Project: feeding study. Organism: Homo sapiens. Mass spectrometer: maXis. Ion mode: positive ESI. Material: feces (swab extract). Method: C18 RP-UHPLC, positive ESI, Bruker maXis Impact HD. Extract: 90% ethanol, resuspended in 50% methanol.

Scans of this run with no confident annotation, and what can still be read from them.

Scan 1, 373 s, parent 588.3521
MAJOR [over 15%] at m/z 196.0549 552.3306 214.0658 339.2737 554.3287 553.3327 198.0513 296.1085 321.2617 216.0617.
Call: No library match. No formula scored well. Neutral losses: 2 H2O to 552.3306.

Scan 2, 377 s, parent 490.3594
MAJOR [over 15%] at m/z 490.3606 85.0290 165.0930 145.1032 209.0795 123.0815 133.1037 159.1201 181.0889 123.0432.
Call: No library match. No formula scored well. By mass alone: 85.0290 C4H5O2+.

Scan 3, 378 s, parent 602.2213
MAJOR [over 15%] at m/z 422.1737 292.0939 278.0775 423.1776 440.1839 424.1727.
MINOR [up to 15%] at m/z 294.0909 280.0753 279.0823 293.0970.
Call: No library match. Candidate ion formulas, none certain: C30H36NO12+, score 0.58; C37H32NO7+, score 0.40. If right, neutral C30H35NO12, [M+H]+. If C30H36NO12+: assigned ions: 440.1839 C28H26NO4+, 424.1727 C24H26NO6+, 422.1737 C28H24NO3+, 294.0909 C21H12NO+.

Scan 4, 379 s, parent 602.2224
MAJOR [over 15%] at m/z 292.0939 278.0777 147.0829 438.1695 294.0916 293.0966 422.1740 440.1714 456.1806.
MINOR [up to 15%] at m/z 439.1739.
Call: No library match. Candidate ion formulas, none certain: C31H40NO7S2+, score 0.30. Neutral losses: C6H10O5 to 440.1714.

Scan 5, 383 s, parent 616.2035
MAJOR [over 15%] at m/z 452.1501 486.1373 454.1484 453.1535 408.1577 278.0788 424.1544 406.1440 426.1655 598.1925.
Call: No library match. Candidate ion formulas, none certain: C30H34NO13+, score 0.68. If C30H34NO13+: assigned ions: 598.1925 C30H32NO12+, 486.1373 C24H24NO10+, 454.1484 C24H24NO8+, 424.1544 C27H22NO4+, 408.1577 C27H22NO3+, 406.1440 C27H20NO3+, 278.0788 C17H12NO3+. Neutral losses: H2O to 598.1925, C6H10O5 to 454.1484.

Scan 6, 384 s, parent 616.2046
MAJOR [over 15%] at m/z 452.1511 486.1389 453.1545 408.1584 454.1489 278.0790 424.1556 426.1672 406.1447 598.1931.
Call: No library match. Candidate ion formulas, none certain: C30H34NO13+, score 0.59. If C30H34NO13+: fragments: 598.1931 C30H32NO12+, 486.1389 C24H24NO10+, 454.1489 C24H24NO8+, 426.1672 C27H24NO4+, 408.1584 C27H22NO3+, 278.0790 C17H12NO3+. Neutral losses: H2O to 598.1931, C6H10O5 to 454.1489.

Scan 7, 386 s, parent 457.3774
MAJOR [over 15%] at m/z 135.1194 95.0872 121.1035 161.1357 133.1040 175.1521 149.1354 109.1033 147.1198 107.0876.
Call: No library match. No formula scored well. By mass alone: 95.0872 C7H11+.

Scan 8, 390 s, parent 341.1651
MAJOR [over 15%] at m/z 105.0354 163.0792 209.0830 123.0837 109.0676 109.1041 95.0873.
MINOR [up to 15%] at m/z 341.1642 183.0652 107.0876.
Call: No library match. No formula scored well. By mass alone: 95.0873 C7H11+.

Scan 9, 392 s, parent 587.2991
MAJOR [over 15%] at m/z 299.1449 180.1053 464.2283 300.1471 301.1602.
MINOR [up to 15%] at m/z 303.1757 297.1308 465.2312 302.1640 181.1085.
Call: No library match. Candidate ion formulas, none certain: C29H48O10P+, score 0.21.

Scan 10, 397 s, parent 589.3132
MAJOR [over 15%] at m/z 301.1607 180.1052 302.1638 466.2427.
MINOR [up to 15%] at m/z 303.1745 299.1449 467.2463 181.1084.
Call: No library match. Candidate ion formulas, none certain: C29H50O10P+, score 0.27.

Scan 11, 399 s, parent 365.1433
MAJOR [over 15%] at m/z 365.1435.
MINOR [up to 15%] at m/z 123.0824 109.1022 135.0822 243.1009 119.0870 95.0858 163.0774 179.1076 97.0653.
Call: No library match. No formula scored well. By mass alone: 109.1022 C8H13+.

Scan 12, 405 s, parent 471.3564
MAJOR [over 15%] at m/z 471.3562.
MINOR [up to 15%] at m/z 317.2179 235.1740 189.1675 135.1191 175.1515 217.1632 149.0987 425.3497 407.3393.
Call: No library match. No formula scored well. Neutral losses: CH2O2 to 425.3497, CH2O2 + H2O to 407.3393.

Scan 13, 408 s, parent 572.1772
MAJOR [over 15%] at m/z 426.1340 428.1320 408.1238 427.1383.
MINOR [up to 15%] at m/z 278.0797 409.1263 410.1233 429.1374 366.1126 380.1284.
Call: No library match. Candidate ion formulas, none certain: C28H30NO12+, score 0.26.

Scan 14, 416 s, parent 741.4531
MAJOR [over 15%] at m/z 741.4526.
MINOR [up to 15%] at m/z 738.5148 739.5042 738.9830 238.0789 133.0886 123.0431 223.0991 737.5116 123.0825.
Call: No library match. No formula scored well.

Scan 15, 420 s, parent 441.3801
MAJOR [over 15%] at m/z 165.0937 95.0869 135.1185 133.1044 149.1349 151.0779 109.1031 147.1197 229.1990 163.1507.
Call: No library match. No formula scored well. By mass alone: 95.0869 C7H11+.

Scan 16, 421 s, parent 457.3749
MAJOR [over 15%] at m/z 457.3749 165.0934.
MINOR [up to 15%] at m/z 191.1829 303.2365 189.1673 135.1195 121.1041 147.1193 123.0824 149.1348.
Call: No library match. No formula scored well.

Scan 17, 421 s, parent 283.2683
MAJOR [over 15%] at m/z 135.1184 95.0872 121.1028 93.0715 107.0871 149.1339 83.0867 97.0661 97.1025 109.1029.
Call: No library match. No formula scored well. By mass alone: 83.0867 C6H11+.

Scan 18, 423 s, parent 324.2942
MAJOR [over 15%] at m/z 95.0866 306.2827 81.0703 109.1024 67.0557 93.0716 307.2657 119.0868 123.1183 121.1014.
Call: Ion formula probably C20H38NO2+. (p = 0.80).
Peaks:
- m/z 67.0557 C5H7+
- m/z 81.0703 C6H9+
- m/z 93.0716 C7H9+
- m/z 95.0866 C7H11+
- m/z 109.1024 C8H13+
- m/z 119.0868 C9H11+
- m/z 121.1014 C9H13+
- m/z 123.1183 C9H15+
- m/z 307.2657 C20H35O2+ (loss of NH3)

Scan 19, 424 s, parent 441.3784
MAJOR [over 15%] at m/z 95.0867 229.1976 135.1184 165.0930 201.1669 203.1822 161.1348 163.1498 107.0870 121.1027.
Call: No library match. No formula scored well. By mass alone: 135.1184 C10H15+, 121.1027 C9H13+, 107.0870 C8H11+, 95.0867 C7H11+.

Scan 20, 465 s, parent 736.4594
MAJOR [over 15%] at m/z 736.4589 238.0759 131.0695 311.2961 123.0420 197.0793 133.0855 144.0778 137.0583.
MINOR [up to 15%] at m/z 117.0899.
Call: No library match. Candidate ion formulas, none certain: C40H66NO11+, score 0.16; C38H67NNaO11+, score 0.09.

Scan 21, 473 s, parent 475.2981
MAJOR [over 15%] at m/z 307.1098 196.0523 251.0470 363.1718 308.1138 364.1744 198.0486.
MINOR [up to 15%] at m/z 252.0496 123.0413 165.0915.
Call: Ion formula probably C28H44O4P+. (p = 0.54).
Peaks:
- m/z 307.1098 C16H20O4P+
- m/z 363.1718 C20H28O4P+
Candidates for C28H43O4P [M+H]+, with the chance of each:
- 0.34 CC(C)(C)CC(C)(C)c1ccc(OP(=O)(O)Oc2ccc(C(C)(C)CC(C)(C)C)cc2)cc1
- 0.04 bis(2,4-ditert-butylphenyl) hydrogen phosphate, CC(C)(C)c1ccc(OP(=O)(O)Oc2ccc(C(C)(C)C)cc2C(C)(C)C)c(C(C)(C)C)c1
- 0.62 not listed

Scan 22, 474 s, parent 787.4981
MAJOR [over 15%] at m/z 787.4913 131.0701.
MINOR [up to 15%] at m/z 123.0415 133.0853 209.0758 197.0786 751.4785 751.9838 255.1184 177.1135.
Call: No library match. No formula scored well. Neutral losses: 2 H2O to 751.4785.

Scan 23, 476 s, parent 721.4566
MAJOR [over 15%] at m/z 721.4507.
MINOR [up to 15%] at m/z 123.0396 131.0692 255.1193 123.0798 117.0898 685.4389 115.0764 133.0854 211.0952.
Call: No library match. No formula scored well. Neutral losses: 2 H2O to 685.4389.

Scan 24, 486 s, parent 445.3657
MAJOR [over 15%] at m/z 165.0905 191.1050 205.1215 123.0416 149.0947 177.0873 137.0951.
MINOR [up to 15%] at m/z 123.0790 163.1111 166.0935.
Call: Ion formula probably C29H49O3+. (p = 0.80).
Peaks:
- m/z 123.0790 C8H11O+
- m/z 137.0951 C9H13O+
- m/z 149.0947 C10H13O+
- m/z 163.1111 C11H15O+
- m/z 165.0905 C10H13O2+
- m/z 191.1050 C12H15O2+
- m/z 205.1215 C13H17O2+

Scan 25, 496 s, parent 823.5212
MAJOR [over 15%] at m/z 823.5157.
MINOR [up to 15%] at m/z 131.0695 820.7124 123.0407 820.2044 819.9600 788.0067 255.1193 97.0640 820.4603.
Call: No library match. No formula scored well.

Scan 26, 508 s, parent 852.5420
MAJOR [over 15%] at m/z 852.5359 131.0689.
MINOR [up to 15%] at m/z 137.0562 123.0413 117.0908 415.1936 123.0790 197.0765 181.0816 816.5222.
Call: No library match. No formula scored well. Neutral losses: 2 H2O to 816.5222.

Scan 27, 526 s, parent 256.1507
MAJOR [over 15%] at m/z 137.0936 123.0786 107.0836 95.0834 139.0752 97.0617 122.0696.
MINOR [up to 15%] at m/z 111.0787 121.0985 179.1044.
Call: Ion formula C13H22NO4+; adduct and structure open. Some main peaks are unassigned, so the spectrum may be mixed.

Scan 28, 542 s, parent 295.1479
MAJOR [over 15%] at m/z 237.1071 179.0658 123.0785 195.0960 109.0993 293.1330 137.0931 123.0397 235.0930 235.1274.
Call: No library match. No formula scored well. Neutral losses: C2H4O2 to 235.1274.

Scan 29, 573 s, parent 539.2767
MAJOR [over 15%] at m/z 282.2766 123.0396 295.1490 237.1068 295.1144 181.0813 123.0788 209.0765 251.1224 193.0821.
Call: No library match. Candidate ion formulas, none certain: C27H43N2O7S+, score 0.11.

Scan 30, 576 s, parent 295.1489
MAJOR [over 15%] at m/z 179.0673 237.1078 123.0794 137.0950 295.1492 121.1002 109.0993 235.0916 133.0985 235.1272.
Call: Ion formula probably C12H19N6O3+. The call may need more than this one scan. (p = 0.51).
Peaks:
- m/z 109.0993 C8H13+
- m/z 123.0794 C8H11O+
- m/z 133.0985 C5H13N2O2+
- m/z 179.0673 C6H7N6O+
- m/z 235.0916 C9H11N6O2+ (loss of C3H8O)
- m/z 235.1272 C10H15N6O+ (loss of C2H4O2)
- m/z 237.1078 C9H13N6O2+ (loss of C3H6O)
- m/z 295.1492 C12H19N6O3+ (precursor)
Candidates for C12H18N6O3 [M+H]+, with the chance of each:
- 0.37 Puromycin aminonucleoside, CN(C)c1ncnc2c1ncn2C1OC(CO)C(N)C1O
- 0.63 not listed
